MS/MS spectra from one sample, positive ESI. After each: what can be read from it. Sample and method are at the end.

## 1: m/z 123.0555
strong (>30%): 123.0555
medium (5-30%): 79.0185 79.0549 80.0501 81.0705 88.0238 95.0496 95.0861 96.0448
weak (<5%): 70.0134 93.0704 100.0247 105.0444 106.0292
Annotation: [M+H]+ of C6H6N2O; a weak lead is Nicotinamide, NC(=O)c1cccnc1 or something close to it. Eluted at 381 s.

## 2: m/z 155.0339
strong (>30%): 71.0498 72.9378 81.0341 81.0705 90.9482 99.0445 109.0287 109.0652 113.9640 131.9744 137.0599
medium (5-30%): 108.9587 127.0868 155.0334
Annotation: Neutral losses: CH2O2 to 109.0287, C2H2O3 to 81.0341. Low-mass fragments fit 109.0287 C6H5O2+, 99.0445 C5H7O2+, 81.0341 C5H5O+. Eluted at 384 s.

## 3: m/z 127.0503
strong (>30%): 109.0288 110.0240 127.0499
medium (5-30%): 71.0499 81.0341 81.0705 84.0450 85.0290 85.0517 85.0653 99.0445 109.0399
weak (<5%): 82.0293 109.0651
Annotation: Composition C5H7N2O2+; not identified further. Eluted at 382 s.

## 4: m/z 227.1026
strong (>30%): 70.0658 [C4H8N+] 82.0658 [C5H8N+] 112.0761 [C6H10NO+] 114.0552 [C5H8NO2+] 185.9277 203.9383 208.9435 227.1036 [C10H15N2O4+ (precursor)]
medium (5-30%): 83.0862 [C6H11+] 86.0969 [C5H12N+] 98.0607 [C5H8NO+] 156.0663 [C7H10NO3+ loss of C3H5NO] 182.1543 185.0931 [C8H13N2O3+ loss of C2H2O]
Annotation: Tentative composition C10H15N2O4+. Eluted at 380 s.

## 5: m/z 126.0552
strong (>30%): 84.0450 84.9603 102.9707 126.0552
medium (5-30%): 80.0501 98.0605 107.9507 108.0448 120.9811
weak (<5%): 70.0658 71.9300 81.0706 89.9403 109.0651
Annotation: Composition C6H8NO2+; not identified further. Eluted at 366 s.

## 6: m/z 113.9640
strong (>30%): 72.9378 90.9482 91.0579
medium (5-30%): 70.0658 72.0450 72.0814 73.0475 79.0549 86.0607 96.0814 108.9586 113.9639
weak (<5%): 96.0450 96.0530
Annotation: Reads as iron adduct ion (FeC2H4NO+). Eluted at 370 s.

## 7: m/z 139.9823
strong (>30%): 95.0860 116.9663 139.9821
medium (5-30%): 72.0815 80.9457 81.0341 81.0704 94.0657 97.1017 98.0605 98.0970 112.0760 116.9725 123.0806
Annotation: Not annotated. Eluted at 381 s.

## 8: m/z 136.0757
strong (>30%): 91.0548 [C7H7+ loss of CH3NO] 136.0758 [C8H10NO+ (precursor)]
medium (5-30%): 72.9379 76.9286 90.9482 94.9002 125.9610
weak (<5%): 76.9337 108.9583
Annotation: Tentative composition C8H10NO+. May be an in-source fragment. Eluted at 363 s.

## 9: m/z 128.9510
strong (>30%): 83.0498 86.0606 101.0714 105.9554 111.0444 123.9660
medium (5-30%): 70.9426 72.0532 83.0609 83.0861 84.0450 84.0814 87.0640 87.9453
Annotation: No annotation. Eluted at 381 s.

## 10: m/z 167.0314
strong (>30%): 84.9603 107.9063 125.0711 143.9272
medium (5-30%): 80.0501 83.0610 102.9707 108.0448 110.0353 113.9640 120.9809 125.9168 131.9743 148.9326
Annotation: Composition C6H8NaO4+; not identified further. Another ion of the same compound would help confirm this. Much of the strong signal is not assigned to this ion. Eluted at 362 s.

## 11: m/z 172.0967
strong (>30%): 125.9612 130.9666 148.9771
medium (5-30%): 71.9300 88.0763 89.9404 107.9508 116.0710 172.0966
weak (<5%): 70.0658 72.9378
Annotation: Composition C8H14NO3+; not identified further. This scan alone may not settle the call. Much of the strong signal is not assigned to this ion. Eluted at 368 s.

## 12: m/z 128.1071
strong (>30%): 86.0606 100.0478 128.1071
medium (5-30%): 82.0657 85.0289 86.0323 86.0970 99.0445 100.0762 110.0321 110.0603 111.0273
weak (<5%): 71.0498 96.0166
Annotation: C7H14NO+; most likely C7H13NO as [M+H]+. No structure assigned. Eluted at 364 s.

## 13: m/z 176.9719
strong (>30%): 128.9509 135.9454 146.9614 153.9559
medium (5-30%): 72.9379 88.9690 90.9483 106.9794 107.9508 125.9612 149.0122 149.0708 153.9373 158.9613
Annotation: Reads as inorganic or metal-containing ion. Eluted at 374 s.

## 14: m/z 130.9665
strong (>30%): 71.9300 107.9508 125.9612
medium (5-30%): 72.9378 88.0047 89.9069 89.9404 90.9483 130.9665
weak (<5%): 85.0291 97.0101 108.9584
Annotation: Reads as inorganic or metal-containing ion. Eluted at 365 s.

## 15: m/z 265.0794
strong (>30%): 149.0322 [C5H6N2NaO2+] 265.0793 [C10H14N2NaO5+ (precursor)]
medium (5-30%): 106.0318 201.0185 207.0589 219.0275 [C9H8NaO5+ loss of CH6N2]
weak (<5%): 114.9059
Annotation: Likely Thymidine, Cc1cn(C2CC(O)C(CO)O2)c(=O)[nH]c1=O (C10H14N2O5, [M+Na]+). Eluted at 377 s.
Chance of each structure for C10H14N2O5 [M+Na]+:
  Thymidine, Cc1cn(C2CC(O)C(CO)O2)c(=O)[nH]c1=O (0.73)
  none of these (0.27)

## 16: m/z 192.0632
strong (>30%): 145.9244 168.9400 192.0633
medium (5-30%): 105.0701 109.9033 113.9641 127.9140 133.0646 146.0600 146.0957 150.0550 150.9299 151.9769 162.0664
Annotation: Composition C8H11NNaO3+; not identified further. Another ion of the same compound would help confirm this. Eluted at 376 s.

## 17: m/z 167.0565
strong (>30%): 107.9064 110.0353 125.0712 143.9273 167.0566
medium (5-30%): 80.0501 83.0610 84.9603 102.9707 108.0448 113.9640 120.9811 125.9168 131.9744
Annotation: C6H7N4O2+; most likely C6H6N4O2 as [M+H]+. No structure assigned. Much of the strong signal is not assigned to this ion. Eluted at 365 s.

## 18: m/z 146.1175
strong (>30%): 86.0970 [C5H12N+ loss of C2H4O2] 104.1074 [C5H14NO+ loss of C2H2O] 118.0654 128.1072 [C7H14NO+ loss of H2O]
medium (5-30%): 72.0451 [C3H6NO+ loss of C4H10O] 87.0810 [C5H11O+ loss of C2H5NO] 91.0547 100.0478 100.0762 [C5H10NO+ loss of C2H6O] 128.0426 146.1176 [C7H16NO2+ (precursor)]
weak (<5%): 74.0606 [C3H8NO+ loss of C4H8O] 86.0607 [C4H8NO+ loss of C3H8O] 128.0711
Annotation: Composition C7H16NO2+; not identified further. Eluted at 367 s.

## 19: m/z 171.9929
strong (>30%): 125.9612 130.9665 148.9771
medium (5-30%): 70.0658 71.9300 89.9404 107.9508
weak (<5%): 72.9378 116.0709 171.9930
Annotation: Reads as inorganic or metal-containing ion. Eluted at 384 s.

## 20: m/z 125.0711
strong (>30%): 125.0711 [C6H9N2O+ (precursor)]
medium (5-30%): 83.0609 [C4H7N2+ loss of C2H2O] 97.0289 97.0765 [C5H9N2+ loss of CO]
weak (<5%): 79.0184 [C5H3O+ loss of CH6N2] 79.0376 79.0548 81.0705 82.0657 [C5H8N+ loss of HNCO] 83.0498 [C5H7O+ loss of CH2N2] 84.0451 [C4H6NO+ loss of C2H3N] 97.0073 97.0663 107.0608 [C6H7N2+ loss of H2O]
Annotation: C6H9N2O+; most likely C6H8N2O as [M+H]+. No structure assigned. Eluted at 376 s.

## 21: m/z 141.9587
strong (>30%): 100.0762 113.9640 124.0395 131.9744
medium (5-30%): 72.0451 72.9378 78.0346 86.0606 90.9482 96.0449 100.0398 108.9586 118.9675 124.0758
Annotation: Neutral losses: CO to 113.9640. Eluted at 380 s.

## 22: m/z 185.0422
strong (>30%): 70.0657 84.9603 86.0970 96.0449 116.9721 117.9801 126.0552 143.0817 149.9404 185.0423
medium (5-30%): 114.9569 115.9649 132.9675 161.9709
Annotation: No confident match or formula. Eluted at 377 s.

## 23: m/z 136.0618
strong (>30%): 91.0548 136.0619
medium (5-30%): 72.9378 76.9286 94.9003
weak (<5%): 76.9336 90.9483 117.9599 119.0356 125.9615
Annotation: Composition C5H6N5+; not identified further. Eluted at 361 s.

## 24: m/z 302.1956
strong (>30%): 102.0918 [C5H12NO+] 302.1961 [C15H28NO5+ (precursor)]
medium (5-30%): 81.0705 [C6H9+] 84.0813 [C5H10N+] 86.0969 [C5H12N+] 123.1170 [C9H15+]
weak (<5%): 72.0814 [C4H10N+] 185.1642
Annotation: Tentatively CC1(C)CC(OC(=O)CCC(=O)O)CC(C)(C)N1CCO (C15H27NO5, [M+H]+). Eluted at 372 s.
Chance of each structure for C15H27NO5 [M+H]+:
  CC1(C)CC(OC(=O)CCC(=O)O)CC(C)(C)N1CCO (0.64)
  CC1(C)CC(O)CC(C)(C)N1CCOC(=O)CCC(=O)O (0.05)
  CCON1C(C)(C)CC(OC(=O)CCC(=O)O)CC1(C)C (0.04)
  CC(O)N1C(C)(C)CC(OC(=O)CCC(=O)O)CC1(C)C (0.03)
  none of these (0.24)

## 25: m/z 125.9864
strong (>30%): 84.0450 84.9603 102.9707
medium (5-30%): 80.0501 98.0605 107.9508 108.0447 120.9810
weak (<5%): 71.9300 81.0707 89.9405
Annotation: Reads as calcium adduct ion (CaC3H4NO2+). Eluted at 364 s.

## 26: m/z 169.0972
strong (>30%): 70.0658 [C4H8N+ loss of C4H5NO2] 95.0860 [C7H11+ loss of CH2N2O2] 109.0652 [C7H9O+ loss of CH4N2O] 123.0807 151.0869 [C8H11N2O+ loss of H2O] 169.0977 [C8H13N2O2+ (precursor)]
medium (5-30%): 79.0548 [C6H7+ loss of C2H6N2O2] 81.0705 [C6H9+ loss of C2H4N2O2] 83.0861 [C6H11+ loss of C2H2N2O2] 98.0604 [C5H8NO+ loss of C3H5NO] 105.0703 107.0860 145.9242 151.0754
Annotation: C8H13N2O2+; most likely C8H12N2O2 as [M+H]+. No structure assigned. Eluted at 368 s.
Chance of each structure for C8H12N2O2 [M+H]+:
  Cyclo(-Ala-Pro), CC1N=C(O)C2CCCN2C1=O (0.26)
  N-prop-2-enoylpyrrolidine-2-carboxamide, C=CC(=O)NC(=O)C1CCCN1 (0.05)
  none of these (0.69)

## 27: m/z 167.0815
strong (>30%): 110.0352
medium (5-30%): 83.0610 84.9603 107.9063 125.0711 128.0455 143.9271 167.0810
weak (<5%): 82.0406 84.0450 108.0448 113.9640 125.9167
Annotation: Tentative composition C8H11N2O2+. Eluted at 375 s.

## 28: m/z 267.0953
strong (>30%): 74.0607 [C3H8NO+] 120.0811 [C8H10N+] 166.0865 [C9H12NO2+] 180.0632 [C7H11NNaO3+ loss of C3H5NO2] 239.1003 [C9H16N2NaO4+ loss of CO] 267.0948 [C10H16N2NaO5+ (precursor)]
medium (5-30%): 138.0529 [C5H9NNaO2+] 163.0847 [C7H12N2NaO+] 221.1283 249.1235
weak (<5%): 70.0660 71.0868 117.9165
Annotation: C10H16N2NaO5+; most likely C10H16N2O5 as [M+Na]+. No structure assigned. Another ion of the same compound would help confirm this. Eluted at 383 s.

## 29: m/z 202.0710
strong (>30%): 96.0449 [C5H6NO+] 114.0553 [C5H8NO2+ loss of C3H4O3] 123.0793 142.0500 [C6H8NO3+ loss of C2H4O2] 184.0607 [C8H10NO4+ loss of H2O]
medium (5-30%): 72.0452 [C3H6NO+] 84.0450 [C4H6NO+] 86.0971 [C5H12N+] 87.1002 112.0397 [C5H6NO2+ loss of C3H6O3] 113.0234 [C5H5O3+ loss of C3H7NO2] 124.0395 [C6H6NO2+ loss of C2H6O3] 125.0237 [C6H5O3+ loss of C2H7NO2] 160.0608 [C6H10NO4+ loss of C2H2O]
Annotation: Composition C8H12NO5+; not identified further. Eluted at 372 s.
Chance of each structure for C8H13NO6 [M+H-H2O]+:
  CC(=O)NC1C(=O)OC(CO)C(O)C1O (0.08)
  CC(=O)NC(C=O)C(O)C(=O)C(O)CO (in silico) (0.03)
  none of these (0.89)

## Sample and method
Species: Streptomyces scabiei
Instrument: Q Exactive
Sample: genotype: wild type; extract: ethyl acetate; medium: modified YMS agar; strain: 87.22
Dataset: Streptomyces scabiei 87.22 MYMm/YMSm/OBA positive and negative ionization mode
